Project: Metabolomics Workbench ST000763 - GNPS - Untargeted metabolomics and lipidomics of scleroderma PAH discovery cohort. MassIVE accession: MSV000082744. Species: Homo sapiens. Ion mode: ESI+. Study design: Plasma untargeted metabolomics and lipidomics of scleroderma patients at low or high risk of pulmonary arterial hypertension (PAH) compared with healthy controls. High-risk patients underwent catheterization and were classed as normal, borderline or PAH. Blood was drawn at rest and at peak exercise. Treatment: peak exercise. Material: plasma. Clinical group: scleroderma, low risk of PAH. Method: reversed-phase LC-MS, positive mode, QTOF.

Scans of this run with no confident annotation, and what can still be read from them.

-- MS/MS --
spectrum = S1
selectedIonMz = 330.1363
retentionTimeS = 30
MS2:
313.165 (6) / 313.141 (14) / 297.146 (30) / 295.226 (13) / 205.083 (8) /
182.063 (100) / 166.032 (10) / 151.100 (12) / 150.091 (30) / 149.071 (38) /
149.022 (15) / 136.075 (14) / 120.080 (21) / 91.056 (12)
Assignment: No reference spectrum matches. Formula: undetermined. Small ions: 91.056 C7H7+.

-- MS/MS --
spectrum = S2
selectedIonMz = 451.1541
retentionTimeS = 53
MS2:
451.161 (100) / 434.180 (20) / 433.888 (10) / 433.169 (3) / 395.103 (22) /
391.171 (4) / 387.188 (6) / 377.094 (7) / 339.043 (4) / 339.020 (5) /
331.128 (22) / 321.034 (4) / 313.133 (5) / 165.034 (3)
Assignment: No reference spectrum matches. Formula: undetermined.

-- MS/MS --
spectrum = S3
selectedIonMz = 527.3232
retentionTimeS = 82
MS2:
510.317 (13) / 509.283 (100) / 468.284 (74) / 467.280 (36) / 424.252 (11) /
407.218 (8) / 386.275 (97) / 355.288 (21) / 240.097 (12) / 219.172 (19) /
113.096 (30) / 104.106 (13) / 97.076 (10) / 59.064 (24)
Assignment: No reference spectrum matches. Formula: undetermined. Small ions: 104.106 C5H14NO+, 97.076 C5H9N2+.

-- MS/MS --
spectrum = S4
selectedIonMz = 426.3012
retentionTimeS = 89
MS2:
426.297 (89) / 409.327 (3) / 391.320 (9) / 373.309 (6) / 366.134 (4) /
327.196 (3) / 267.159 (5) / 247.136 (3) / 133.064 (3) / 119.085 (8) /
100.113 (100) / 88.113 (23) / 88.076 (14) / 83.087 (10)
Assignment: Ion formula probably C27H40NO3+. (p = 0.85).
Peak formulas, by exact mass: 88.076 C4H10NO+; 88.113 C5H14N+; 100.113 C6H14N+; 119.085 C9H11+; 426.297 precursor

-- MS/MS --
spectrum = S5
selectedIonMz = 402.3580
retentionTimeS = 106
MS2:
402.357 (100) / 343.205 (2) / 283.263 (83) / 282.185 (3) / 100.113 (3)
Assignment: Ion formula probably C23H48NO4+. (p = 0.72).
Peak formulas, by exact mass: 283.263 C18H35O2+; 402.357 precursor

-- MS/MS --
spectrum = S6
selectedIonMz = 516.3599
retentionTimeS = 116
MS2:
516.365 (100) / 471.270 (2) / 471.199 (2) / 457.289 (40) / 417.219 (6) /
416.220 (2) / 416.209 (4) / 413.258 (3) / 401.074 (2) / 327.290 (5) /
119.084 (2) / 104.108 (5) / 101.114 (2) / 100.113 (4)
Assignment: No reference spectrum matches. Formula: undetermined. Precursor loses C3H9N to 457.289. Small ions: 104.108 C5H14NO+, 100.113 C6H14N+.

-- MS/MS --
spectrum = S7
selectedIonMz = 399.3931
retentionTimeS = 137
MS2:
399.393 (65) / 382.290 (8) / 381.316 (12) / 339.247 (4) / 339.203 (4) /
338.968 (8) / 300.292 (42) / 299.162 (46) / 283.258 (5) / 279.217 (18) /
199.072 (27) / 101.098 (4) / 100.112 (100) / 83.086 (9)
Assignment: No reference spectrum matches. Formula: undetermined. Small ions: 100.112 C6H14N+, 83.086 C6H11+.

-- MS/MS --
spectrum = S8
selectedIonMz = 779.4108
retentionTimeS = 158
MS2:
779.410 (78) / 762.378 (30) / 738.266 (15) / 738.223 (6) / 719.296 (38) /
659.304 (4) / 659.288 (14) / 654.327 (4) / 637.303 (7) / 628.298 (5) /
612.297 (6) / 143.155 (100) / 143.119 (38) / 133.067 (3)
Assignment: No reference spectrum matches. Formula: undetermined. Small ions: 143.155 C8H19N2+, 143.119 C7H15N2O+.

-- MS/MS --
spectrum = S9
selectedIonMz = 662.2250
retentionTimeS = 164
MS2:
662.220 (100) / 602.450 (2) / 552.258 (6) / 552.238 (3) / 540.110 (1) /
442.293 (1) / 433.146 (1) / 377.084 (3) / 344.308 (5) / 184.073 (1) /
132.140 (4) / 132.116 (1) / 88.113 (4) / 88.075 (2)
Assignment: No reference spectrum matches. Formula: undetermined. Small ions: 88.113 C5H14N+, 88.075 C4H10NO+.

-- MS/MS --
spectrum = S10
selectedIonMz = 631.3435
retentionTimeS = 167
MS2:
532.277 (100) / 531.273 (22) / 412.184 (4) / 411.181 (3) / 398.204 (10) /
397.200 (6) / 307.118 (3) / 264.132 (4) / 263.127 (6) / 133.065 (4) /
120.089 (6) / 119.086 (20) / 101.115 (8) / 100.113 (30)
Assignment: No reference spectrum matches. Formula: undetermined. Small ions: 119.086 C9H11+, 100.113 C6H14N+.

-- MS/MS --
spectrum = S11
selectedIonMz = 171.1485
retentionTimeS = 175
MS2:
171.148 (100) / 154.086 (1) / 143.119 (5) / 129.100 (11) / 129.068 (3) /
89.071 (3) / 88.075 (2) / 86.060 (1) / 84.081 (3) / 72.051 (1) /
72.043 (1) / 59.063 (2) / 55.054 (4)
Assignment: Ion formula probably C9H19N2O+. A better scan would help confirm this.

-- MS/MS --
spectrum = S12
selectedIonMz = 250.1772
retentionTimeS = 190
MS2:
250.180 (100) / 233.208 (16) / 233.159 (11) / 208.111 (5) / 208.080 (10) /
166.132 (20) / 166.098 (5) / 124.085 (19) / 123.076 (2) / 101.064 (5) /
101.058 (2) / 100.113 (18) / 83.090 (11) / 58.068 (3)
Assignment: The ion is C13H25NNaO2+. This ion alone may not settle the call.

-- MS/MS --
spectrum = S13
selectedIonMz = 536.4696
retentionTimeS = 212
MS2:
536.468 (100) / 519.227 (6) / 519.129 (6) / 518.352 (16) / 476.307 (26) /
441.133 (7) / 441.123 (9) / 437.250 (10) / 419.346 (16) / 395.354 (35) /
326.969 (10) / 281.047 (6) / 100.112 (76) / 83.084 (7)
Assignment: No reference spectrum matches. Formula: undetermined. Small ions: 100.112 C6H14N+, 83.084 C6H11+.

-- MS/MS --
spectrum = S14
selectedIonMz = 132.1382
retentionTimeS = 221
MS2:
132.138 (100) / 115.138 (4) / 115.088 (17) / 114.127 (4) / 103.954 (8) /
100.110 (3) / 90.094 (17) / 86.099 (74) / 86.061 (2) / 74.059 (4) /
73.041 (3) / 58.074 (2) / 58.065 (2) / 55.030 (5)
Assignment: The ion is C7H18NO+. A better scan would help confirm this. Much of the strong signal is not assigned to this ion.

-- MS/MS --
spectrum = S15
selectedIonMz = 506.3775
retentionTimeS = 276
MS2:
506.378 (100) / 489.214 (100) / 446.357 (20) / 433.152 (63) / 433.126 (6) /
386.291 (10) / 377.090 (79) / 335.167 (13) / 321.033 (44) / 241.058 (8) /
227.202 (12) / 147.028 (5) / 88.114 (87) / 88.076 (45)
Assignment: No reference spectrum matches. Formula: undetermined. Precursor loses C2H4O2 to 446.357. Small ions: 88.076 C4H10NO+.

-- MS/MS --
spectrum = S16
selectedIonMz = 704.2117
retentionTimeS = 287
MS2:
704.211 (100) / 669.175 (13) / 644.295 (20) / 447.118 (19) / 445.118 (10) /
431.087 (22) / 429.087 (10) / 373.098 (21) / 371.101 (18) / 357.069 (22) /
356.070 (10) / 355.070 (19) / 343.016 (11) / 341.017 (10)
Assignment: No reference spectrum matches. Formula: undetermined. Precursor loses H2O + NH3 to 669.175.

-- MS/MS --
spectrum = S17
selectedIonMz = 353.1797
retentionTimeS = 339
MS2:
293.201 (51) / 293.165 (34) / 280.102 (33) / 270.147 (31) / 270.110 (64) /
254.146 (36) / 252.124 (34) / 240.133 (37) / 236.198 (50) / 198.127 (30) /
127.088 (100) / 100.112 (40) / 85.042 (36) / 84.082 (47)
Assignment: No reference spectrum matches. Formula: undetermined. Small ions: 100.112 C6H14N+, 84.082 C5H10N+.

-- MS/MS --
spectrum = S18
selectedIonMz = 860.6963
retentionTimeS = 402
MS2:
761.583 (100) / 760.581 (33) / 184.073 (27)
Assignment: A weak lead: PC 40:2, C48H92NO8P, [M+NH4]+. What was isolated is the M+1 isotope of that ion. (p = 0.56)

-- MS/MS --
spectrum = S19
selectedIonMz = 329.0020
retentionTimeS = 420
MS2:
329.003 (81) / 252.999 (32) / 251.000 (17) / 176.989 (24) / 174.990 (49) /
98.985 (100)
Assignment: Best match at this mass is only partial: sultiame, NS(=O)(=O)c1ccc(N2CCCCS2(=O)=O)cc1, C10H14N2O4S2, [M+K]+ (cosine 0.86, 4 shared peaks). Formula: undetermined.

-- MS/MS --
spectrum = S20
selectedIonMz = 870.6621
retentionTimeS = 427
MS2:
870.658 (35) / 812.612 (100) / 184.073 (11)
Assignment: Ion formula probably C49H93NO9P+. This ion alone may not settle the call. (p = 0.53).
Peak formulas, by exact mass: 184.073 C5H15NO4P+; 812.612 C46H87NO8P+ (C3H6O lost); 870.658 precursor

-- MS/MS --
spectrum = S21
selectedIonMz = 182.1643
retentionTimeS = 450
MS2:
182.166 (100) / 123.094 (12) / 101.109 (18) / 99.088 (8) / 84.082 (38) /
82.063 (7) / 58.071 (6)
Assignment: Ion formula probably C10H20N3+. The call may need more than this one scan.

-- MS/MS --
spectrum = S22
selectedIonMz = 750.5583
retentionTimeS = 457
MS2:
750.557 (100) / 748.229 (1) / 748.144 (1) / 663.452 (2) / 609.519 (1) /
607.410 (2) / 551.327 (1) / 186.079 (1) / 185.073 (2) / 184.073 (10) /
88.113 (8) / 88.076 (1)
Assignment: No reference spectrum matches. Formula: undetermined. Small ions: 88.113 C5H14N+, 88.076 C4H10NO+.

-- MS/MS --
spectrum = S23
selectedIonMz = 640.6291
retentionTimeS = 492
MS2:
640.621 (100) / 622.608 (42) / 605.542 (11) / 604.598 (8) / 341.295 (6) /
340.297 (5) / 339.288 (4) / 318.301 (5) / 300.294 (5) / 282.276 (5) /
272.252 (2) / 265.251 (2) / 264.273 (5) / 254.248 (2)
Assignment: The ion is C40H82NO4+.

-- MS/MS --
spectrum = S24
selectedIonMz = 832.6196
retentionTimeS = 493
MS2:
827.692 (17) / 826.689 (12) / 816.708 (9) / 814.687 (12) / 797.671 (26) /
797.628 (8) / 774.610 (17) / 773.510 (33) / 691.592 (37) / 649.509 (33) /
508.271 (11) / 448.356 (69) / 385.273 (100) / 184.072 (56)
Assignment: The ion is C49H87NO7P+. A better scan would help confirm this.

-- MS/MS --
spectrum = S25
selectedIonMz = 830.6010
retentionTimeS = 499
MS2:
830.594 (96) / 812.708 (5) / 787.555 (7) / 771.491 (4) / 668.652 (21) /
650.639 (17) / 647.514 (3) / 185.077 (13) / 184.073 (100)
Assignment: Ion formula probably C47H86NNaO7P+. Class: Glycerophospholipids. This ion alone may not settle the call. (p = 0.90)

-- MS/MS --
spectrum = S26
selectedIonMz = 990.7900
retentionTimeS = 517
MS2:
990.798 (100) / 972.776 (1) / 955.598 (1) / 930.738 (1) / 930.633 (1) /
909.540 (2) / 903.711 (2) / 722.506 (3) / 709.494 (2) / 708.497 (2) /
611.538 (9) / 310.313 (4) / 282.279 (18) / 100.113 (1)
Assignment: Ion formula probably C59H109NO8P+. (p = 0.70).
Possible structures for C59H108NO8P [M+H]+ (probability): CCC=CCC=CCC=CCC=CCCCCCCC(=O)OC(COC=CCCCCCCCCCCCCCCCC)COP(=O)(O)OCCNC(=O)CCCCCCCCCCCCCCC, p=0.13; CCC=CCC=CCC=CCC=CCC=CCCCCCCCCCCCCCCCCCCCCCC(=O)OCC(O)COP(=O)(O)OCCNC(=O)CCCCCCCCCCCCCCC, p=0.04; CCCCCC=CCC=CCC=CCC=CCC=CCCC(=O)OC(COCCCCCCCCCCCCCCCC)COP(=O)(O)OCCNC(=O)CCCCCCCCCCCCCCC, p=0.04; something else, p=0.79
Peak formulas, by exact mass: 100.113 C6H14N+; 282.279 C18H36NO+; 310.313 C20H40NO+; 611.538 C41H71O3+; 708.497 C40H71NO7P+; 930.738 C56H101NO7P+ (C3H8O lost); 972.776 C59H107NO7P+ (H2O lost); 990.798 precursor

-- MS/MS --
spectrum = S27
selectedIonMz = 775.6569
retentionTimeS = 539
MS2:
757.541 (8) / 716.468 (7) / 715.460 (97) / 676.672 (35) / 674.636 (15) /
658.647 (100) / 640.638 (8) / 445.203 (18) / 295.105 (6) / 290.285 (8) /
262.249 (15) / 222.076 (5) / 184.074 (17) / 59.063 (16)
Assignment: Ion formula probably C47H87N2O6+. This ion alone may not settle the call.

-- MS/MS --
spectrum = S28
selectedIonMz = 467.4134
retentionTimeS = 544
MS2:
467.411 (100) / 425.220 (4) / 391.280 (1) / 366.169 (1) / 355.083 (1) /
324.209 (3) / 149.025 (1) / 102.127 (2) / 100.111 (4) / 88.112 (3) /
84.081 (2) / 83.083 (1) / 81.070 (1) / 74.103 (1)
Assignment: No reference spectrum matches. Formula: undetermined. Small ions: 102.127 C6H16N+, 100.111 C6H14N+, 88.112 C5H14N+, 84.081 C5H10N+, 81.070 C6H9+.

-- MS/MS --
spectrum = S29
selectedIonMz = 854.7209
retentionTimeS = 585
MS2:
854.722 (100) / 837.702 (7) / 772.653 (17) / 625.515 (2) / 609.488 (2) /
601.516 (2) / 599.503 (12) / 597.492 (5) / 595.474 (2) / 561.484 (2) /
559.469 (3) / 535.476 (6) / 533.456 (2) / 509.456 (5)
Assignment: Ion formula probably C54H96NO6+. (p = 0.86).
Peak formulas, by exact mass: 509.456 C32H61O4+; 533.456 C34H61O4+; 559.469 C36H63O4+; 561.484 C36H65O4+; 595.474 C39H63O4+; 597.492 C39H65O4+; 599.503 C39H67O4+; 601.516 C39H69O4+; 609.488 C40H65O4+; 837.702 C54H93O6+ (NH3 lost); 854.722 precursor
